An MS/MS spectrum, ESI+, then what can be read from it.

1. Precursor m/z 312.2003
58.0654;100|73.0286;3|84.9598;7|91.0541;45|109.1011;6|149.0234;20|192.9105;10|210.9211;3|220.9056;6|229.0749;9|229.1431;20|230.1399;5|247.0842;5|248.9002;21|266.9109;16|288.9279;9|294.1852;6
By mass alone: 109.1011 C8H13+, 91.0541 C7H7+, 58.0654 C3H8N+. tR 3.7 min.

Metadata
Acquired on: Q Exactive
Sample: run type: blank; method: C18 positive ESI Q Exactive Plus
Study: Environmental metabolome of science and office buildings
Tags: built environment
MassIVE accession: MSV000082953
